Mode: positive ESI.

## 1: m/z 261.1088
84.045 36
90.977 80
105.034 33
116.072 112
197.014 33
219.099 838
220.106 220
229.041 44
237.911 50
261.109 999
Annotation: Mass differences fit C2H2O to 219.099. Eluted at 143 s.

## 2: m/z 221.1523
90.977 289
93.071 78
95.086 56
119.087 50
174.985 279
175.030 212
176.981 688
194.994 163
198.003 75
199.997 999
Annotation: Low-mass fragments fit 95.086 C7H11+, 93.071 C7H9+. Eluted at 172 s.

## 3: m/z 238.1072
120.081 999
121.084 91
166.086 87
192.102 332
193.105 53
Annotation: [M+H]+ of C12H15NO4; best candidate, uncertain: N-lactoyl-phenylalanine, CC(O)C(=O)NC(Cc1ccccc1)C(=O)O. Eluted at 138 s.
Peaks:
192.102 C11H14NO2+
166.086 C9H12NO2+
120.081 C8H10N+
Structure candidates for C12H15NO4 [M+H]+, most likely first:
N-lactoyl-phenylalanine, CC(O)C(=O)NC(Cc1ccccc1)C(=O)O (0.60)
3-hydroxypropionyl phenylalanine, O=C(CCO)NC(Cc1ccccc1)C(=O)O (0.07)
something else (0.33)

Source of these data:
Source: Homo sapiens
MS platform: Q Exactive
Preparation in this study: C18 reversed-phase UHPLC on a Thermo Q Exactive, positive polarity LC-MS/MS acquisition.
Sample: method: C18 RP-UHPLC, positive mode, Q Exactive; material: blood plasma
Title: ONR HumanStudy
